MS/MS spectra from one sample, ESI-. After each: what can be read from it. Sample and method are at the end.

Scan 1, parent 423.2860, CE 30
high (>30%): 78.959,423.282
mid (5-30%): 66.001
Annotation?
Tentative composition C21H44O6P-. Possibly formed in the source. (p = 0.72). RT = 187 s.
Peak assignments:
- 78.959 O3P-

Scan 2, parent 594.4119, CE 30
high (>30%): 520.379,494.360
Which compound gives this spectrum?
Candidate ion formulas, none certain: C30H61NO8P-, score 0.84. RT = 187 s

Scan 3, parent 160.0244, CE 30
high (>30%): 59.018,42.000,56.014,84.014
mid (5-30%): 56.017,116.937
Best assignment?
C5H6NO5-; most likely C5H7NO5 as [M-H]-. No structure assigned. Much of the strong signal is not assigned to this ion. RT = 187 s

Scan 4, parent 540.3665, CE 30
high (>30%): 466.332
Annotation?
Tentative composition C26H55NO8P-. Class: Glycerophospholipids. (p = 0.79). RT = 188 s.
Peak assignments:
- 466.332 C23H49NO6P-

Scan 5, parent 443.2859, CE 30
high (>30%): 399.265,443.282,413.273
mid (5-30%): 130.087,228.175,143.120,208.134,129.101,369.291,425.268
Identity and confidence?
Candidate ion formulas, none certain: C21H39N4O6-, score 0.10. Neutral losses: CH2O to 413.273. RT = 189 s

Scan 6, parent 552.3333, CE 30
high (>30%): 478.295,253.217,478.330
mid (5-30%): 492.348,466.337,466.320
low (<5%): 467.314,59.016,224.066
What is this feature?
Candidate ion formulas, none certain: C26H51NO9P-, score 0.23. Neutral losses: C2H2O3 to 478.330, C3H2O3 to 466.337. RT = 190 s

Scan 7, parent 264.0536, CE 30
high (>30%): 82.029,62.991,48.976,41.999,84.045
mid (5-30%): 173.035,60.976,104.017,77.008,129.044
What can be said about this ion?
Tentative composition C9H14NO6S-. This ion alone may not settle the call. (p = 0.80). RT = 190 s.
Peak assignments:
- 104.017 C3H6NOS-
- 84.045 C4H6NO-
- 82.029 C4H4NO-
- 77.008 C2H5OS-
- 62.991 CH3OS-
- 60.976 CHOS-
- 48.976 HOS-
- 41.999 CNO-

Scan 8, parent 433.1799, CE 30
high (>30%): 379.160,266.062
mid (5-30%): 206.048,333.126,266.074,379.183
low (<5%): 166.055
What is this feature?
Candidate ion formulas, none certain: C22H29N2O5S-, score 0.24. RT = 191 s

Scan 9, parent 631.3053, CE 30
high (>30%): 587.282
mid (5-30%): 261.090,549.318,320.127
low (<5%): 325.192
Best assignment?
Candidate ion formulas, none certain: C27H52O14P-, score 0.56. Top candidate: [M-H]- of C27H53O14P. RT = 191 s

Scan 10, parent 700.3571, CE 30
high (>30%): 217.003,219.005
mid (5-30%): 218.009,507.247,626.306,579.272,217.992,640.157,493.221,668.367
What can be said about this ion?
Tentative composition C30H59ClF3NO9P-. This ion alone may not settle the call. (p = 0.66). RT = 191 s

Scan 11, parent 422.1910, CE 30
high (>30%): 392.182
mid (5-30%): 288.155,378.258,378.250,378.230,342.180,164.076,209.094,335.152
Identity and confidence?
Candidate ion formulas, none certain: C18H33NO8P-, score 0.18; C24H28N3O2S-, score 0.10. Neutral losses: CH2O to 392.182. RT = 192 s

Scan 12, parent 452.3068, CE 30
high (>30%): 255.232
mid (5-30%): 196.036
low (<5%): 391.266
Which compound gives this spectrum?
Unassigned. RT = 192 s

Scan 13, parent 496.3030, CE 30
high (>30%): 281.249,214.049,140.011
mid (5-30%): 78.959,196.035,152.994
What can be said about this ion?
Tentative composition C23H47NO8P-. Class: Glycerophospholipids. (p = 0.86). RT = 192 s.
Peak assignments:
- 281.249 C18H33O2-
- 152.994 C3H6O5P-
- 140.011 C2H7NO4P-
- 78.959 O3P-

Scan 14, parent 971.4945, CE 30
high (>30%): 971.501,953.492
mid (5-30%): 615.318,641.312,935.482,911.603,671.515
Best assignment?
Neutral losses: H2O to 953.492, 2 H2O to 935.482. RT = 193 s

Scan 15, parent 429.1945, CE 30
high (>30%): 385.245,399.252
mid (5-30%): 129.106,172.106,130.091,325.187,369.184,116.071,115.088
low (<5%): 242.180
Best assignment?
Low-mass fragments fit 116.071 C5H10NO2-, 115.088 C5H11N2O-. The spectrum may be mixed. RT = 193 s

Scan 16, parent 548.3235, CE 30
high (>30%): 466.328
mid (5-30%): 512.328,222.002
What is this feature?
Candidate ion formulas, none certain: C30H46NO8-, score 0.37; C27H50NO8S-, score 0.11. RT = 193 s

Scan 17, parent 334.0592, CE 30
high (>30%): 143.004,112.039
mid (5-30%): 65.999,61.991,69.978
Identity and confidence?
Tentative composition C12H16NO8S-. This ion alone may not settle the call. (p = 0.56). RT = 194 s.
Peak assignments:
- 112.039 C5H6NO2-
- 65.999 C3NO-

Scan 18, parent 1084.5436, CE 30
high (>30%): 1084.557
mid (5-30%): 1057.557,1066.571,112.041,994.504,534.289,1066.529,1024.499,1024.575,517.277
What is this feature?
Neutral losses: H2O to 1066.529. Low-mass fragments fit 112.041 C5H6NO2-. RT = 195 s

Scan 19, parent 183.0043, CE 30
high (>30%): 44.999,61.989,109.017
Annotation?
Composition C6H3N2O5-; not identified further. RT = 196 s

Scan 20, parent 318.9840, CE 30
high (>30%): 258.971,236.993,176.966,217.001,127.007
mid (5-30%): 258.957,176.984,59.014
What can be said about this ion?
Low-mass fragments fit 59.014 C2H3O2-. The spectrum may be mixed. RT = 196 s

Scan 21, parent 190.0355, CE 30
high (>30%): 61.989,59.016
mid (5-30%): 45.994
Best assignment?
Composition C6H8NO6-; not identified further. (p = 0.95). RT = 197 s

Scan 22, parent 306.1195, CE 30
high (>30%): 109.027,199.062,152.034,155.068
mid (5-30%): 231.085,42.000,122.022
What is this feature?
Candidate ion formulas, none certain: C11H21N3O5P-, score 0.16. RT = 197 s

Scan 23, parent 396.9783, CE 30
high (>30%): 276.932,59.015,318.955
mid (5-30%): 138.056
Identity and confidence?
Low-mass fragments fit 59.015 C2H3O2-. RT = 200 s

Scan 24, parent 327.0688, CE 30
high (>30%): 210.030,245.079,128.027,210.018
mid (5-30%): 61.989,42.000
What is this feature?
Candidate ion formulas, none certain: C14H14F2N2O3P-, score 0.48. RT = 202 s

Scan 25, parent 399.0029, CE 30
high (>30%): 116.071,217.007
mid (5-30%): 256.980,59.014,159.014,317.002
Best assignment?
Low-mass fragments fit 116.071 C5H10NO2-, 59.014 C2H3O2-. The spectrum may be mixed. RT = 202 s

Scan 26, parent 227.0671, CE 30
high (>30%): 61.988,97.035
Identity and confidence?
Composition C9H11N2O5-; not identified further. This ion alone may not settle the call. (p = 0.92). RT = 203 s

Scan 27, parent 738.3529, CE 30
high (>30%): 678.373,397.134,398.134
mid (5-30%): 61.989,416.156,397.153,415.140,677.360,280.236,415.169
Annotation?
Candidate ion formulas, none certain: C44H53NO7P-, score 0.15. The spectrum may be mixed. RT = 204 s

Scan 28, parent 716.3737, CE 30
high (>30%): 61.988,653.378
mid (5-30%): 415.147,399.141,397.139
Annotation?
Candidate ion formulas, none certain: C31H58NO17-, score 0.26. RT = 204 s

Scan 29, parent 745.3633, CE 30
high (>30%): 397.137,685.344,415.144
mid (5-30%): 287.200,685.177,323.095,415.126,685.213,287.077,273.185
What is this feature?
Candidate ion formulas, none certain: C36H57O16-, score 0.46. Neutral losses: C2H4O2 to 685.344. RT = 205 s

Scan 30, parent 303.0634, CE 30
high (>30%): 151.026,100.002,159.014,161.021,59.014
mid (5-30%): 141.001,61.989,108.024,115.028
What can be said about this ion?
Tentative composition C11H15N2O6S-. This ion alone may not settle the call. (p = 0.75) The spectrum may be mixed. RT = 205 s.
Peak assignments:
- 161.021 C4H5N2O5-
- 151.026 C4H7O6-
- 141.001 C6H5O2S-
- 100.002 C3H2NO3-
- 59.014 C2H3O2-

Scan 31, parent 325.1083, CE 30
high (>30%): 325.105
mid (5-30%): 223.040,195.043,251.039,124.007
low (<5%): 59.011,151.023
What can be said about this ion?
Likely CC(C)(CO)C(O)C(=O)NCCC(=O)NCCS(=O)(=O)O (C11H22N2O7S, [M-H]-). Class: Carboxylic acids and derivatives. (p = 0.76). RT = 205 s.
Peak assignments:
- 325.105 C11H21N2O7S- precursor
- 223.040 C6H11N2O5S- from *C(=O)NCCC(=O)NCCS(=O)(=O)O
- 151.023 C8H7OS-
- 124.007 C2H6NO3S- taurine
Possible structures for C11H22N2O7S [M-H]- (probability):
- CC(C)(CO)C(O)C(=O)NCCC(=O)NCCS(=O)(=O)O: 0.76
- other: 0.24

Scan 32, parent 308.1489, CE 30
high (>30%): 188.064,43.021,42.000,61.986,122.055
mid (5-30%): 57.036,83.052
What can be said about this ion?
Low-mass fragments fit 83.052 C5H7O-, 57.036 C3H5O-. RT = 206 s

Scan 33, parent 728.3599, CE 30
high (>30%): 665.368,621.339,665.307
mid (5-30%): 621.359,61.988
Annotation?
Candidate ion formulas, none certain: C46H50NO7-, score 0.18. RT = 207 s

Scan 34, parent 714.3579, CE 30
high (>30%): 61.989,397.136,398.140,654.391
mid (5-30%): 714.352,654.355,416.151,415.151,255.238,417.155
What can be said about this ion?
Candidate ion formulas, none certain: C35H57NO12P-, score 0.44. RT = 207 s

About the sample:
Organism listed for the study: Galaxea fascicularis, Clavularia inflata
Instrument: ABI Sciex 6600 TripleTOF
Sample: time: 72 h; material: whole coral holobiont; method: HILIC, negative mode; treatment: control (27 °C); chromatography: HILIC; ACQUITY UPLC BEH Amide (100 x 2.1mm,1.7um)
Dataset: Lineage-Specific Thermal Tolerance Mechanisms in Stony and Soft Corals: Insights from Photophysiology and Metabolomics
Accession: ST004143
